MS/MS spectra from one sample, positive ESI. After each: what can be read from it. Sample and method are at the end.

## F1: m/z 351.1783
**Very strong [50-100%]** 351.178 [precursor]
**Medium [4-15%]** 99.044 [C5H7O2+],183.102 [C10H15O3+],293.175 [C17H25O4+ (H3NaO2 lost)],109.065 [C7H9O+],125.096 [C8H13O+],107.086 [C8H11+],123.081,167.106 [C10H15O2+],93.070 [C7H9+],135.080 [C9H11O+],85.065 [C5H9O+],165.091 [C10H13O2+],315.195,127.075 [C7H11O2+],333.207,333.171,149.097 [C10H13O+],153.091 [C9H13O2+]
**Weak [0-4%]** 121.101 [C9H13+],111.081 [C7H11O+],195.101 [C11H15O3+],197.132 [C15H17+],205.121 [C11H18NaO2+],95.049 [C6H7O+],147.081 [C10H11O+],145.101 [C11H13+],81.070 [C6H9+],189.092 [C12H13O2+],333.132,275.164 [C17H23O3+ (H5NaO3 lost)],141.091 [C8H13O2+],105.070 [C8H9+],125.060 [C7H9O2+],177.090 [C11H13O2+],119.086 [C9H11+]
Identity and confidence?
Likely formula C17H28O6 ([M+Na]+, ion C17H28NaO6+). This scan alone may not settle the call. Estimated probability 0.75. Observed at 2.9 min.

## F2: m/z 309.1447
**Very strong [50-100%]** 99.044 [C5H7O2+],205.123 [C13H17O2+],109.065 [C7H9O+]
**Strong [15-50%]** 291.194,125.096 [C8H13O+],123.080,121.040 [C6H5N2O+],135.081 [C9H11O+],291.131,163.112 [C11H15O+],99.080 [C6H11O+],93.070 [C7H9+],149.096 [C10H13O+],137.096 [C9H13O+],273.185,107.086 [C8H11+],85.065 [C5H9O+],223.133 [C13H19O3+ (C2H2N2O2 lost)],133.101 [C10H13+],145.101 [C11H13+],71.086 [C5H11+],151.112 [C10H15O+],71.050 [C4H7O+],95.086 [C7H11+],95.049 [C6H7O+],125.060 [C7H9O2+],291.160,141.091 [C8H13O2+],81.070 [C6H9+],127.112 [C8H15O+],165.091 [C10H13O2+],139.051 [C6H7N2O2+],105.070 [C8H9+],153.091 [C9H13O2+],111.081 [C7H11O+],161.097 [C11H13O+]
What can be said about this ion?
Likely formula C15H20N2O5 ([M+H]+, ion C15H21N2O5+). This scan alone may not settle the call. Estimated probability 0.89. Observed at 2.9 min.

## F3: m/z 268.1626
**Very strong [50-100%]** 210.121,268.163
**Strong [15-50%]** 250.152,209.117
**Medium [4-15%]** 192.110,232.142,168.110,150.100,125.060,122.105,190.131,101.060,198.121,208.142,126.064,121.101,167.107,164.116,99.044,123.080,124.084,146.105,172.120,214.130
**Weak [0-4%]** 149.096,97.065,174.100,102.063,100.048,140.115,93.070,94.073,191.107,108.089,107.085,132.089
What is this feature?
Composition C15H23O4+; not identified further. The selected precursor is its M+1 isotope peak. Observed at 2.9 min.

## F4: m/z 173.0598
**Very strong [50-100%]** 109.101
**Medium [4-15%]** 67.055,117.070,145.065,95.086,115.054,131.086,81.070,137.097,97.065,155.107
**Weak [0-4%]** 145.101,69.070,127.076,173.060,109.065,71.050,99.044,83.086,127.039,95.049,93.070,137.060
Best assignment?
Ion formula probably C11H9O2+. Some main peaks are unassigned, so the spectrum may be mixed. Observed at 2.9 min.

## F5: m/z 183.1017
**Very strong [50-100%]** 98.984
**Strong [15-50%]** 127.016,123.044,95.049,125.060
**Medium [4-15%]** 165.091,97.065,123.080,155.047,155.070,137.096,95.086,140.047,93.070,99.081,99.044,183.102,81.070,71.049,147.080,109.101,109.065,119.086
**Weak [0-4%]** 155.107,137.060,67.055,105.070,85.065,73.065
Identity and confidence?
Composition C10H15O3+; not identified further. Some main peaks are unassigned, so the spectrum may be mixed. Observed at 2.9 min.

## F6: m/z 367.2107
**Very strong [50-100%]** 367.211 [precursor]
**Medium [4-15%]** 99.044 [C5H7O2+],349.208,109.065 [C7H9O+],95.049 [C6H7O+],121.040,331.193,183.102 [C10H15O3+],153.092 [C9H13O2+],165.092 [C10H13O2+],135.081 [C9H11O+]
**Weak [0-4%]** 123.080,127.076 [C7H11O2+],149.097 [C10H13O+],93.070 [C7H9+],125.097 [C8H13O+],71.050 [C4H7O+],111.081 [C7H11O+],81.034 [C5H5O+],85.065 [C5H9O+],221.119,125.060 [C7H9O2+],249.149 [C15H21O3+],349.167,251.125 [C12H20NaO4+],99.081 [C6H11O+],309.169 [C15H26NaO5+ (C3H6O lost)],209.117 [C12H17O3+],139.076 [C8H11O2+],121.102 [C9H13+],133.102 [C10H13+],313.182,223.133 [C13H19O3+],81.070 [C6H9+],119.086 [C9H11+],113.060 [C6H9O2+]
Identity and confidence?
Likely formula C18H32O6 ([M+Na]+, ion C18H32NaO6+). Estimated probability 0.74. Observed at 2.9 min.

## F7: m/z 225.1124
**Very strong [50-100%]** 189.091 [C12H13O2+ (2 H2O lost)],207.138
**Strong [15-50%]** 207.102 [C12H15O3+ (H2O lost)],161.096 [C11H13O+ (CH2O2 + H2O lost)],179.107 [C11H15O2+ (CH2O2 lost)],225.112 [precursor],171.081 [C12H11O+ (3 H2O lost)],107.049 [C7H7O+],95.049 [C6H7O+],99.044 [C5H7O2+],133.101 [C10H13+ (C2H4O4 lost)],137.096 [C9H13O+ (C3H4O3 lost)],119.086 [C9H11+],123.080,149.096 [C10H13O+ (C2H4O3 lost)]
**Medium [4-15%]** 107.086 [C8H11+],67.055 [C5H7+],71.050 [C4H7O+],165.127,109.065 [C7H9O+],147.080 [C10H11O+ (C2H6O3 lost)],189.127,143.086 [C11H11+ (CH6O4 lost)],95.086 [C7H11+],81.070 [C6H9+],105.070 [C8H9+],91.054 [C7H7+],93.070 [C7H9+],145.065 [C10H9O+ (C2H8O3 lost)],147.117 [C11H15+ (CH2O4 lost)],121.101 [C9H13+],85.065 [C5H9O+],151.112 [C10H15O+ (C2H2O3 lost)],79.055 [C6H7+],97.065 [C6H9O+],121.065 [C8H9O+]
What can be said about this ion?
Likely formula C12H16O4 ([M+H]+, ion C12H17O4+). Estimated probability 0.82. Observed at 3.0 min.

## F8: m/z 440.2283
**Very strong [50-100%]** 167.070 [C9H11O3+]
**Strong [15-50%]** 193.086 [C11H13O3+],163.076 [C10H11O2+]
**Medium [4-15%]** 355.154 [C21H23O5+ (CH11NO3 lost)],405.190 [C22H29O7+ (H2O + NH3 lost)],161.060 [C10H9O2+],181.086 [C10H13O3+],151.076 [C9H11O2+]
**Weak [0-4%]** 233.117,131.049,107.049,179.071,387.181,237.112,187.076,177.091,147.044,201.091,323.128,219.102
Identity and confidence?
Tentatively 5,5'-Dimethoxysecoisolariciresinol, COc1cc(CC(CO)C(CO)Cc2cc(OC)c(O)c(OC)c2)cc(OC)c1O (C22H30O8, [M+NH4]+). Likely class: Dibenzylbutane lignans. Estimated probability 0.54. Observed at 3.0 min.
Possible structures for C22H30O8 [M+NH4]+ (probability): 5,5'-Dimethoxysecoisolariciresinol, COc1cc(CC(CO)C(CO)Cc2cc(OC)c(O)c(OC)c2)cc(OC)c1O, p=54%; not listed, p=46%

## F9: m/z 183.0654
**Very strong [50-100%]** 123.044 [C7H7O2+ (C2H4O2 lost)],95.049 [C6H7O+ (C3H4O3 lost)]
**Strong [15-50%]** 123.080,155.070 [C8H11O3+ (CO lost)],97.065 [C6H9O+ (C3H2O3 lost)],140.047 [C7H8O3+•],125.060 [C7H9O2+ (C2H2O2 lost)],165.091,99.081 [C6H11O+ (C3O3 lost)],137.096
**Medium [4-15%]** 95.086 [C7H11+ (C2O4 lost)],93.070 [C7H9+ (C2H2O4 lost)],81.070 [C6H9+],98.984,99.044 [C5H7O2+ (C4H4O2 lost)],119.086,71.050 [C4H7O+],109.101,183.067 [precursor],147.081,73.065,67.055 [C5H7+],127.016,109.065 [C7H9O+ (C2H2O3 lost)],105.070 [C8H9+ (CH2O4 lost)],155.106,85.065 [C5H9O+ (C4H2O3 lost)],55.055 [C4H7+]
**Weak [0-4%]** 107.086,79.055,85.029,83.049,127.076,165.127,137.060,121.101
What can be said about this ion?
Tentatively Syringaldehyde, COc1cc(C=O)cc(OC)c1O or a related isomer (C9H10O4, [M+H]+). Likely class: Phenols. Estimated probability 0.52. Observed at 3.0 min.
Possible structures for C9H10O4 [M+H]+ (probability): Syringaldehyde, COc1cc(C=O)cc(OC)c1O, p=18%; not listed, p=82%

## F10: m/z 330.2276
**Very strong [50-100%]** 267.160 [C15H23O4+ (C2H9NO lost)],125.096 [C8H13O+],167.107 [C10H15O2+],99.044 [C5H7O2+]
**Strong [15-50%]** 295.191 [C17H27O4+ (H2O + NH3 lost)],249.149 [C15H21O3+ (C2H11NO2 lost)],209.118,277.180 [C17H25O3+ (2 H2O + NH3 lost)],155.107 [C9H15O2+],294.177,95.086 [C7H11+],259.170 [C17H23O2+ (H9NO3 lost)],109.065 [C7H9O+],107.086 [C8H11+],127.075 [C7H11O2+],149.096 [C10H13O+],135.081 [C9H11O+],282.179,123.081,183.102 [C10H15O3+],201.128 [C14H17O+],295.156,165.091 [C10H13O2+],81.070 [C6H9+],141.091 [C8H13O2+],137.096 [C9H13O+],330.229 [precursor],151.076 [C9H11O2+],277.143,119.086 [C9H11+],125.060 [C7H9O2+],99.080 [C6H11O+],211.134 [C12H19O3+]
**Medium [4-15%]** 168.110,111.080 [C7H11O+],139.076 [C8H11O2+]
What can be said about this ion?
Likely formula C17H28O5 ([M+NH4]+, ion C17H32NO5+). Estimated probability 0.87. Observed at 3.0 min.

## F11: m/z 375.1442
**Very strong [50-100%]** 253.086 [C16H13O3+],137.060 [C8H9O2+],161.060 [C10H9O2+],73.029 [C3H5O2+],357.133 [C20H21O6+ (H2O lost)],285.112 [C17H17O4+ (C3H6O3 lost)]
**Strong [15-50%]** 311.092 [C18H15O5+ (C2H8O2 lost)],270.089 [C16H14O4+•],375.143 [precursor],273.112 [C16H17O4+],325.109,167.071 [C9H11O3+],149.060 [C9H9O2+],177.091 [C11H13O2+],225.091 [C15H13O2+],299.092 [C17H15O5+ (C3H8O2 lost)],331.118 [C18H19O6+ (C2H4O lost)],191.070 [C11H11O3+],345.137,163.076 [C10H11O2+],151.076 [C9H11O2+],241.085 [C15H13O3+],339.123 [C20H19O5+ (2 H2O lost)],193.086 [C11H13O3+]
**Medium [4-15%]** 55.018 [C3H3O+],315.086,283.097 [C17H15O4+ (C3H8O3 lost)],258.090 [C15H14O4+•],109.065 [C7H9O+],123.081,81.070 [C6H9+],314.117,99.044 [C5H7O2+],179.070 [C10H11O3+],295.097 [C18H15O4+ (C2H8O3 lost)],133.065 [C9H9O+]
Best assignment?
Tentatively COc1cc(C2Oc3c(OC)cc(C(=O)CCO)cc3C2CO)ccc1O or a related isomer (C20H22O7, [M+H]+). Estimated probability 0.51. Observed at 3.0 min.
Possible structures for C20H22O7 [M+H]+ (probability): COc1cc(C2Oc3c(OC)cc(C(=O)CCO)cc3C2CO)ccc1O, p=36%; not listed, p=64%

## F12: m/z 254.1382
**Very strong [50-100%]** 219.102 [C13H15O3+ (H2O + NH3 lost)],201.091 [C13H13O2+ (2 H2O + NH3 lost)]
**Strong [15-50%]** 122.073 [C8H10O+•],237.113 [C13H17O4+ (NH3 lost)],121.065 [C8H9O+],173.097 [C12H13O+ (CH7NO3 lost)]
**Medium [4-15%]** 159.081 [C11H11O+ (C2H9NO3 lost)],183.081 [C13H11O+ (H9NO3 lost)],93.070 [C7H9+],145.102 [C11H13+],135.081 [C9H11O+],99.044 [C5H7O2+],236.136,191.108 [C12H15O2+ (CH5NO2 lost)]
**Weak [0-4%]** 254.141 [precursor],97.065,166.086,97.029,131.085,100.047,176.116,105.070,134.105,133.065,184.199,198.787,69.034
Annotation?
Ion formula probably C13H20NO4+. Estimated probability 0.53. Observed at 3.1 min.

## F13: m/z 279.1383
**Very strong [50-100%]** 107.049 [C7H7O+],185.096 [C13H13O+ (C6H6O lost)]
**Strong [15-50%]** 133.065 [C9H9O+],279.136 [precursor],95.086 [C7H11+],125.096 [C8H13O+],105.070 [C8H9+],161.133,121.101 [C9H13+],135.080 [C9H11O+],93.070 [C7H9+],109.065 [C7H9O+],107.086 [C8H11+],99.044 [C5H7O2+],133.101 [C10H13+],123.081,99.081 [C6H11O+],157.102 [C12H13+],81.070 [C6H9+],95.049 [C6H7O+],261.149,125.060 [C7H9O2+],157.065 [C11H9O+],85.065 [C5H9O+],159.117 [C12H15+]
**Medium [4-15%]** 149.096 [C10H13O+],109.102 [C8H13+],145.101 [C11H13+],159.081 [C11H11O+],127.076 [C7H11O2+],175.112 [C12H15O+],237.091 [C16H13O2+ (C3H6 lost)],147.081 [C10H11O+],223.076 [C15H11O2+ (C4H8 lost)],71.050 [C4H7O+],219.138
Identity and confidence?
Likely formula C19H18O2 ([M+H]+, ion C19H19O2+). Estimated probability 0.80. Observed at 3.1 min.
Possible structures for C19H18O2 [M+H]+ (probability): 4-[7-(4-hydroxyphenyl)hepta-1,4,6-trienyl]phenol, Oc1ccc(C=CC=CCC=Cc2ccc(O)cc2)cc1, p=20%; not listed, p=80%

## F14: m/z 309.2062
**Very strong [50-100%]** 291.134,99.044 [C5H7O2+],121.101 [C9H13+],123.080,125.096 [C8H13O+],85.065 [C5H9O+],107.086 [C8H11+],139.076 [C8H11O2+]
**Strong [15-50%]** 291.194,109.065 [C7H9O+],93.070 [C7H9+],209.154 [C13H21O2+],273.185 [C18H25O2+ (2 H2O lost)],205.123 [C13H17O2+],99.080 [C6H11O+],135.081 [C9H11O+],165.091 [C10H13O2+],133.101 [C10H13+],71.050 [C4H7O+],151.112 [C10H15O+],59.050 [C3H7O+],95.086 [C7H11+],163.112 [C11H15O+],145.101 [C11H13+],173.133 [C13H17+],191.144 [C13H19O+],127.112 [C8H15O+],143.107 [C8H15O2+],153.091 [C9H13O2+],119.086 [C9H11+],127.076 [C7H11O2+],149.097 [C10H13O+],81.070 [C6H9+],193.122 [C12H17O2+],109.101 [C8H13+],97.065 [C6H9O+]
Best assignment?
Composition C18H29O4+; not identified further. Estimated probability 0.99. Observed at 3.1 min.

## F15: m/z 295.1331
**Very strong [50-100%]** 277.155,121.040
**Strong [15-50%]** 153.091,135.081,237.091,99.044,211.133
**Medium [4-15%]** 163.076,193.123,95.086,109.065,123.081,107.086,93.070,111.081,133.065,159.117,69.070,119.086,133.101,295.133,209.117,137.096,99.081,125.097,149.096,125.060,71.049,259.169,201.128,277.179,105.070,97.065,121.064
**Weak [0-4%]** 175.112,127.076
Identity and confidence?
Small ions: 159.117 C12H15+, 149.096 C10H13O+, 137.096 C9H13O+, 135.081 C9H11O+, 133.101 C10H13+, 125.097 C8H13O+, 125.060 C7H9O2+, 119.086 C9H11+, 111.081 C7H11O+, 109.065 C7H9O+, 107.086 C8H11+, 99.081 C6H11O+, 99.044 C5H7O2+, 95.086 C7H11+, 93.070 C7H9+, 71.049 C4H7O+, 69.070 C5H9+. No confident formula. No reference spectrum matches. Observed at 3.1 min.

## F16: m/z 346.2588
**Very strong [50-100%]** 329.196,293.175,167.107 [C10H15O2+]
**Strong [15-50%]** 99.044 [C5H7O2+],281.175,311.186,149.096 [C10H13O+],127.076 [C7H11O2+],125.097 [C8H13O+],195.102,293.211 [C18H29O3+ (2 H2O + NH3 lost)],137.096 [C9H13O+],143.107 [C8H15O2+],107.086 [C8H11+],275.167,275.198,153.091 [C9H13O2+],311.223 [C18H31O4+ (H2O + NH3 lost)],169.086 [C9H13O3+],137.060 [C8H9O2+],139.075 [C8H11O2+],193.159,147.118 [C11H15+],59.050 [C3H7O+],109.065 [C7H9O+],123.081,111.081 [C7H11O+],93.070 [C7H9+],257.191 [C18H25O+ (H11NO4 lost)]
**Medium [4-15%]** 71.050 [C4H7O+],311.149,189.127 [C13H17O+],155.107 [C9H15O2+],171.118 [C13H15+],263.164,135.081 [C9H11O+]
What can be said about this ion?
Likely formula C18H32O5 ([M+NH4]+, ion C18H36NO5+). Estimated probability 0.83. Observed at 3.1 min.

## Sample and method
Organism or sample type: Homo sapiens
MS platform: Q Exactive
Sample: material: skin swab
Project: Pharm vs Control Skin study
Repository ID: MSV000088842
